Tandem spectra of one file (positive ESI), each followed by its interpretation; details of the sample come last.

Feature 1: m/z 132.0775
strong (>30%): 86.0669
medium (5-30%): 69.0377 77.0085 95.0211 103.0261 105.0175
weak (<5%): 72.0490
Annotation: C4H10N3O2+; most likely C4H9N3O2 as [M+H]+. No structure assigned. Much of the strong signal is not assigned to this ion. Retention time: 0.4 min.

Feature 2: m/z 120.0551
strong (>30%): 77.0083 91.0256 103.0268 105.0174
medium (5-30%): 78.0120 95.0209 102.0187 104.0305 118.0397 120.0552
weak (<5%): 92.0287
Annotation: Low-mass fragments fit 118.0397 C6H4N3+. No confident formula. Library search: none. Retention time: 0.5 min.

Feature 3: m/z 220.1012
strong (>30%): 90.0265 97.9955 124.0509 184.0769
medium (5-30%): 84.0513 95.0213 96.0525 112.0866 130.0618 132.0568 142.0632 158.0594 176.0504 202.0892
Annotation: Losses from the precursor: H2O to 202.0892. No confident formula. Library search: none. Retention time: 0.5 min.

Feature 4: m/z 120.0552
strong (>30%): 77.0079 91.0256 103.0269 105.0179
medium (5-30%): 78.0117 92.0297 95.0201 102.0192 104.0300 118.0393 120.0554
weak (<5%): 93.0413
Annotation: Low-mass fragments fit 118.0393 C6H4N3+. No confident formula. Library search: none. Retention time: 0.5 min.

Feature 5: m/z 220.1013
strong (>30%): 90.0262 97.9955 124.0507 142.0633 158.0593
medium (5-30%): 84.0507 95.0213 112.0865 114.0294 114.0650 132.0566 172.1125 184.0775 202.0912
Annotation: Losses from the precursor: H2O to 202.0912. No confident formula. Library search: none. Retention time: 0.6 min.

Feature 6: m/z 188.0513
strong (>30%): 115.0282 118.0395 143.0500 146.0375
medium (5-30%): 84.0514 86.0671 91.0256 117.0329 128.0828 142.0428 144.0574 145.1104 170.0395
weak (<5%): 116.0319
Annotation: Losses from the precursor: H2O to 170.0395. No confident formula. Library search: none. Retention time: 0.6 min.

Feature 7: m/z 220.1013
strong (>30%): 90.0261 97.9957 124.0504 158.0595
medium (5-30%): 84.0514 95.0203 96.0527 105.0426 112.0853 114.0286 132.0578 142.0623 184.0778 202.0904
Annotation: Losses from the precursor: H2O to 202.0904. No confident formula. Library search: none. Retention time: 0.6 min.

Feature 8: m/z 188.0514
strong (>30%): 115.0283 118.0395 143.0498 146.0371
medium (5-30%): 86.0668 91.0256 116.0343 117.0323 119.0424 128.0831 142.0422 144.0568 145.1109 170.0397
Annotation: Losses from the precursor: H2O to 170.0397. No confident formula. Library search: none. Retention time: 0.6 min.

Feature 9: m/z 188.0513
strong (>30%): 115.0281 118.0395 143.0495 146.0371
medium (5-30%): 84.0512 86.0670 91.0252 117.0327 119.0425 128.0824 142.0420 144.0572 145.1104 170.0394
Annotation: Losses from the precursor: H2O to 170.0394. No confident formula. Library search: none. Retention time: 0.6 min.

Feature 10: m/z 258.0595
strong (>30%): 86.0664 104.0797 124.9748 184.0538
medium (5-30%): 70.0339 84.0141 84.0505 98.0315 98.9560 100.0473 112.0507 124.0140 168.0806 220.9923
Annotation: No confident formula. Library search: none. Retention time: 0.7 min.

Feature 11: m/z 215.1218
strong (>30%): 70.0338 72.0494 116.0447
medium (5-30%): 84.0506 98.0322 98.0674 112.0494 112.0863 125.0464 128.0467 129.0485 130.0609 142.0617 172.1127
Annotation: No confident formula. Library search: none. Retention time: 0.7 min.

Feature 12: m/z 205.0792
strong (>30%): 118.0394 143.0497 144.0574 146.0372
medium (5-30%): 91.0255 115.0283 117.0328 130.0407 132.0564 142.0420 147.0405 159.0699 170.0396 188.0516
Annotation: Losses from the precursor: NH3 to 188.0516. No confident formula. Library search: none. Retention time: 0.8 min.

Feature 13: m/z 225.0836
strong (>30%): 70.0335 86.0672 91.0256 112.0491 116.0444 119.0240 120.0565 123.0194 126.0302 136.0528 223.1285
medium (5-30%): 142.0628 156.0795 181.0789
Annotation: No confident formula. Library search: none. Retention time: 0.9 min.

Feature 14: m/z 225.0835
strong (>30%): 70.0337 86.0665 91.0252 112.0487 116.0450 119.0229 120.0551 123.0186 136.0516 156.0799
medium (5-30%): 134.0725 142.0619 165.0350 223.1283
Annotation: Low-mass fragments fit 120.0551 C6H6N3+. No confident formula. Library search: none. Retention time: 0.9 min.

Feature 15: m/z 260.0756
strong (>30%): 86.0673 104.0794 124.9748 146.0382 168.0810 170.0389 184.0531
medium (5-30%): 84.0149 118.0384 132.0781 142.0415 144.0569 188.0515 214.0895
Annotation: No confident formula. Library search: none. Retention time: 1.0 min.

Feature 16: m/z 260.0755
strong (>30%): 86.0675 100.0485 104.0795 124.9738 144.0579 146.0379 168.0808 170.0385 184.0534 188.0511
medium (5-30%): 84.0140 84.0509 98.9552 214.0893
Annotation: No confident formula. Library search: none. Retention time: 1.0 min.

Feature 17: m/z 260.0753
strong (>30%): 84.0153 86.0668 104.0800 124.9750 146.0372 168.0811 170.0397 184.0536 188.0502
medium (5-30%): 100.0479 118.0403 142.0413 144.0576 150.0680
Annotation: No confident formula. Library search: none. Retention time: 1.0 min.

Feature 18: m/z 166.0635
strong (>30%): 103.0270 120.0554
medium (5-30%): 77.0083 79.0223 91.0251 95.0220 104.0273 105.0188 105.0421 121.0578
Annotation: No confident formula. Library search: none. Retention time: 1.0 min.

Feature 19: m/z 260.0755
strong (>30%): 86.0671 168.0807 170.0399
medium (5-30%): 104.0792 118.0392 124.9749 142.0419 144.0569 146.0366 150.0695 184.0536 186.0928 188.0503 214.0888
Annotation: Low-mass fragments fit 118.0392 C6H4N3+. No confident formula. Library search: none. Retention time: 1.1 min.

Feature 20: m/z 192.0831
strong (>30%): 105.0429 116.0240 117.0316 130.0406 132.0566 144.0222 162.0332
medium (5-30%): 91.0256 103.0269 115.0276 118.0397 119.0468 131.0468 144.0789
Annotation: Losses from the precursor: CH4S to 144.0789. No confident formula. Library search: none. Retention time: 1.1 min.

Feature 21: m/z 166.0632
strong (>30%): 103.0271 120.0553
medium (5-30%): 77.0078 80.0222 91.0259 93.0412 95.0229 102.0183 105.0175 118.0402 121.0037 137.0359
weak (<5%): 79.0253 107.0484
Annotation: No confident formula. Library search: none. Retention time: 1.2 min.

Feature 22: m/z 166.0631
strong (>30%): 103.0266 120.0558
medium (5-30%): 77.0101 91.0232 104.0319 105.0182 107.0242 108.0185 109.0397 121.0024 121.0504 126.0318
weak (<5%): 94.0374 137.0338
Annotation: Low-mass fragments fit 109.0397 C5H5N2O+. No confident formula. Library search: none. Retention time: 1.2 min.

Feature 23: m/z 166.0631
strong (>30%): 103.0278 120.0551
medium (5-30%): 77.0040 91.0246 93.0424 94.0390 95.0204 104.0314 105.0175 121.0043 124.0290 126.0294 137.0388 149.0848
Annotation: Losses from the precursor: C2H7N to 121.0043. No confident formula. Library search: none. Retention time: 1.3 min.

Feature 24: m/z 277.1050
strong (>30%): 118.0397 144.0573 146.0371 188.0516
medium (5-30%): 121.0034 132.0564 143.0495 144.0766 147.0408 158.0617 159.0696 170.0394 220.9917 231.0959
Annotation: Probably not a sample metabolite as such: calcium adduct ion, CaC13H21N2S+. (p = 0.50). Retention time: 1.3 min.

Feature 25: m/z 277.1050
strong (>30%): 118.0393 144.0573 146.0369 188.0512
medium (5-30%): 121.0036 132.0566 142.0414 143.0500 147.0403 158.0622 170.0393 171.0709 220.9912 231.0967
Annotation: Probably not a sample metabolite as such: calcium adduct ion, CaC13H21N2S+. (p = 0.50). Retention time: 1.3 min.

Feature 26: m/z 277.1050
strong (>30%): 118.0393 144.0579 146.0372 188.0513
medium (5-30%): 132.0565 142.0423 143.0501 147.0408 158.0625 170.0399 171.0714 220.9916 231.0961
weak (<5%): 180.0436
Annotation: Probably not a sample metabolite as such: calcium adduct ion, CaC13H21N2S+. (p = 0.50). Retention time: 1.3 min.

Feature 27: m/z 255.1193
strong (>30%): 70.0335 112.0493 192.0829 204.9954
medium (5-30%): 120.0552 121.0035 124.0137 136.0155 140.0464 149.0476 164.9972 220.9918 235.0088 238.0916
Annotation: Losses from the precursor: NH3 to 238.0916. Low-mass fragments fit 120.0552 C6H6N3+. No confident formula. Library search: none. Retention time: 1.4 min.

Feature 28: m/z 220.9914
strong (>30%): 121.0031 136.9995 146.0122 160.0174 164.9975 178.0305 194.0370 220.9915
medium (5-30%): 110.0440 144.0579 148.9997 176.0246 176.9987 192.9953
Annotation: Reads as metal adduct ion. (p = 0.52). Retention time: 1.4 min.

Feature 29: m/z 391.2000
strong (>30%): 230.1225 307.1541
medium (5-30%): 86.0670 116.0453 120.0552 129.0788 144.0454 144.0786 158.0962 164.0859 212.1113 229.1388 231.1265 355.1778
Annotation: Losses from the precursor: 2 H2O to 355.1778. Low-mass fragments fit 158.0962 C11H12N+, 120.0552 C6H6N3+. No confident formula. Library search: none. Retention time: 1.4 min.

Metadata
Sample origin: Boletopsis grisea group
Instrument: impact HD
Setting: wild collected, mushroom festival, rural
Extract: methanol
Material: mushroom fruiting body tissue
Project: Mount Pisgah Mushrooms 2019 Samples
Keywords: Mushrooms, Mount Pisgah
